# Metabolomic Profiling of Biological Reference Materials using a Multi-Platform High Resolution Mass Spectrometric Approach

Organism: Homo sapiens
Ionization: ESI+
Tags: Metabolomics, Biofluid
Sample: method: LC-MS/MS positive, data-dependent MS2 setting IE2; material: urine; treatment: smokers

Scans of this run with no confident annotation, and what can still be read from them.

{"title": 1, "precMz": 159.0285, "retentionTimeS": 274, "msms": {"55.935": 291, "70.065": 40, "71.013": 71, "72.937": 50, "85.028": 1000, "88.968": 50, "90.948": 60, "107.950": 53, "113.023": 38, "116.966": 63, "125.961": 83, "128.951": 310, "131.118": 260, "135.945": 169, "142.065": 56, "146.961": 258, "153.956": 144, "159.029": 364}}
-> Best ion formula, uncertain: C6H7O5+.

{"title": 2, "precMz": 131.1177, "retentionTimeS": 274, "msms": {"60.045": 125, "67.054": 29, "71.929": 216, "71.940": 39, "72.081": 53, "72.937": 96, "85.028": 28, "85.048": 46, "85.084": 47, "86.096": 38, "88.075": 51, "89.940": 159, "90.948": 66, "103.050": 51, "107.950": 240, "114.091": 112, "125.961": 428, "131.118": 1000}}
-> Tentatively N-acetylputrescine, CC(=O)NCCCCN (C6H14N2O, [M+H]+).

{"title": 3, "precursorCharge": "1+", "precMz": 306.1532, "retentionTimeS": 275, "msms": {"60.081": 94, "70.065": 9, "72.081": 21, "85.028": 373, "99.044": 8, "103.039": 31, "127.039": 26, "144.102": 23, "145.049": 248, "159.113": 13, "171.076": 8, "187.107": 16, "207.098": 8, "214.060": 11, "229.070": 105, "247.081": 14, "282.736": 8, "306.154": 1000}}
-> Probably CAR 6:1;O3, C13H23NO7, as [M+H]+. Estimated probability 0.84.
Annotated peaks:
m/z 306.154 C13H24NO7+ (precursor)
m/z 229.070 C10H13O6+ loss of C3H11NO
m/z 145.049 C6H9O4+ loss of C7H15NO3
m/z 144.102 C7H14NO2+ loss of C6H10O5
m/z 127.039 C6H7O3+ loss of C7H17NO4
m/z 103.039 C4H7O3+
m/z 85.028 C4H5O2+
m/z 72.081 C4H10N+
m/z 60.081 C3H10N+

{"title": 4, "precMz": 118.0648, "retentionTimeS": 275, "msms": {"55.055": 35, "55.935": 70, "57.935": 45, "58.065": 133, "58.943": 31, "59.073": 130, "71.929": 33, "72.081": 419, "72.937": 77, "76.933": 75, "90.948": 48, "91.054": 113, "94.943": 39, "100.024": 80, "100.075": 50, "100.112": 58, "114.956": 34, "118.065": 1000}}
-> The ion is C8H8N+.

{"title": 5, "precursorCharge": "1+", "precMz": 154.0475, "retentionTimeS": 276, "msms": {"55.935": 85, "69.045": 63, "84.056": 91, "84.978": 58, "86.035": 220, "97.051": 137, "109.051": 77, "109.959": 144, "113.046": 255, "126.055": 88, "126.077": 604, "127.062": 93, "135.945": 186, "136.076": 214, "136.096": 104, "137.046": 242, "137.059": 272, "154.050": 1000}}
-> By mass alone: 137.046 C5H5N4O+, 109.051 C4H5N4+, 97.051 C3H5N4+, 84.056 C3H6N3+. Formula: undetermined. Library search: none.

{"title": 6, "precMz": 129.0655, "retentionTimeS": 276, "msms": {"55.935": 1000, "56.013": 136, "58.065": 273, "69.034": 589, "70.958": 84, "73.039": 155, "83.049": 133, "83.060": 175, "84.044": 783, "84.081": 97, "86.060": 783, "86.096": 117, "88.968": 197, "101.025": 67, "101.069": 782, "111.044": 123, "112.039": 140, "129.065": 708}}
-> The ion is C5H9N2O2+. Estimated probability 1.00.
Annotated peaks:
m/z 129.065 C5H9N2O2+ (precursor)
m/z 112.039 C5H6NO2+ loss of NH3
m/z 86.060 C4H8NO+ loss of HNCO
m/z 84.044 C4H6NO+ loss of CH3NO
m/z 83.060 C4H7N2+ loss of CH2O2
m/z 73.039 C2H5N2O+ loss of C3H4O
m/z 69.034 C4H5O+ loss of CH4N2O
m/z 58.065 C3H8N+ loss of C2HNO2
m/z 56.013 C2H2NO+ loss of C3H7NO

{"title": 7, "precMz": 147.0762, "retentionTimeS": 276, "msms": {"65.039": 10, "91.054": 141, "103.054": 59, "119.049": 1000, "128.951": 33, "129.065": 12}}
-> The ion is C5H11N2O3+. Some main peaks are unassigned, so the spectrum may be mixed.

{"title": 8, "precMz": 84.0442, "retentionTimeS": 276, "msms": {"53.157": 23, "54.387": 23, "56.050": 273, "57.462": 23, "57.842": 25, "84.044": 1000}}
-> The ion is C4H6NO+. This scan alone may not settle the call. Estimated probability 0.98.
Annotated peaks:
m/z 84.044 C4H6NO+ (precursor)
m/z 56.050 C3H6N+ loss of CO
